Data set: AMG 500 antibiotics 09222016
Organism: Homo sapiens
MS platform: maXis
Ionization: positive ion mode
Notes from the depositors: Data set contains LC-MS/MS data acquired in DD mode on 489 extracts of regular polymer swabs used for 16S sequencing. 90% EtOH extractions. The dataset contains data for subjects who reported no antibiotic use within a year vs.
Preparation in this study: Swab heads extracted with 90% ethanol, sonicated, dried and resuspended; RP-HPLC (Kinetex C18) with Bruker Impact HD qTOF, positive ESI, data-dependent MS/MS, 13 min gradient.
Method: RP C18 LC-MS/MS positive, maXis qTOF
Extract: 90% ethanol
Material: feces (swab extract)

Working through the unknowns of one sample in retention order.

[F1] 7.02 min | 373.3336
• (95.0847, 4) = C7H11+
• (109.1017, 6) = C8H13+
• (123.1163, 5) = C9H15+
• (267.2718, 10)
• (311.2961, 100) = C20H39O2+ (C2H6O2 lost)
• (312.2984, 21)
-> Tentative composition C22H45O4+. This ion alone may not settle the call.

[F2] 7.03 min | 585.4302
• (81.0694, 15) = C6H9+
• (109.1006, 100) = C8H13+
• (119.0841, 27)
• (121.0991, 18)
• (125.0975, 21)
• (131.0868, 20)
• (133.1008, 16) = C10H13+
• (135.1167, 15) = C10H15+
• (145.0998, 25)
• (585.4253, 17) = C40H57O3+ (precursor)
-> [M+H]+ of C40H56O3; a weak lead is Antheraxanthin, CC(C=CC=C(C)C=CC1=C(C)CC(O)CC1(C)C)=CC=CC=C(C)C=CC=C(C)C=CC12OC1(C)CC(O)CC2(C)C or something close to it. Likely class: Prenol lipids.
Candidates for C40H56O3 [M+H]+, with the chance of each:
- capsanthin, CC(C=CC=C(C)C=CC(=O)C1(C)CC(O)CC1(C)C)=CC=CC=C(C)C=CC=C(C)C=CC1=C(C)CC(O)CC1(C)C: 30%
- Antheraxanthin, CC(C=CC=C(C)C=CC1=C(C)CC(O)CC1(C)C)=CC=CC=C(C)C=CC=C(C)C=CC12OC1(C)CC(O)CC2(C)C: 26%
- CC(=O)CCCC(C)(C)C(=O)C=CC(C)=CC=CC(C)=CC=CC=C(C)C=CC=C(C)C=CC12OC1(C)CCCC2(C)C: 6%
- something else: 38%

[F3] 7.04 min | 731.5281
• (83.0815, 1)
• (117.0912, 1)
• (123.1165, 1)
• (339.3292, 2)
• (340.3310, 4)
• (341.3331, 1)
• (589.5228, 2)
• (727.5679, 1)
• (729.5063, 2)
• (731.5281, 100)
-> Tentative composition C38H76NaO11+. This ion alone may not settle the call.

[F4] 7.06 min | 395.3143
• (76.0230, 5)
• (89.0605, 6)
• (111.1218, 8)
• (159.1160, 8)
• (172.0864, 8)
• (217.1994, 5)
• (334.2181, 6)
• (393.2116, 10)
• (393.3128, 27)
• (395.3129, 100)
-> Tentative composition C22H44NaO4+. This scan alone may not settle the call.

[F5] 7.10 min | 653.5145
• (121.1003, 28) = C9H13+
• (131.0884, 18)
• (145.1013, 22) = C11H13+
• (147.1186, 23)
• (264.2765, 23)
• (279.2331, 19) = C18H31O2+
• (309.2633, 21)
• (337.2535, 21) = C24H33O+
• (355.2612, 100) = C24H35O2+
• (357.2791, 53) = C24H37O2+
-> C42H69O5+; most likely C42H68O5 as [M+H]+. No structure assigned. Likely class: Steroids and steroid derivatives.
Candidates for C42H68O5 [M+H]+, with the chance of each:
- CCCCCC=CCC=CCC=CCCCCC(=O)OC1CCC2(C)C(CCC3C2CC(O)C2(C)C(C(C)CCC(=O)O)CCC32)C1 (in silico): 16%
- something else: 84%

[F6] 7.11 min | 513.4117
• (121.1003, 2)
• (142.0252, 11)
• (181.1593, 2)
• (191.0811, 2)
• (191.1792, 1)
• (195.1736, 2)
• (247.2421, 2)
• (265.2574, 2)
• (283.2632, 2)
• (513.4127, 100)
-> Tentative composition C28H58NaO6+. This ion alone may not settle the call.

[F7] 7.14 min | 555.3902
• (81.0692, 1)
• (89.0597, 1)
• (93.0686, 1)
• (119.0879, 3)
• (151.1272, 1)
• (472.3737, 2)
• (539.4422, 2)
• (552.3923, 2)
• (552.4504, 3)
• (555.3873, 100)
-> Small ions: 89.0597 C4H9O2+, 81.0692 C6H9+. Commonly read as 89.0597 (polyethylene glycol unit), though other structures fit. Formula: undetermined. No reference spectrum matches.

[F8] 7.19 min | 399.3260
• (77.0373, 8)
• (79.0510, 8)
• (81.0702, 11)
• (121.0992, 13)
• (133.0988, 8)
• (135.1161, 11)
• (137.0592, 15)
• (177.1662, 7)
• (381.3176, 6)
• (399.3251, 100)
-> Tentative composition C27H43O2+.
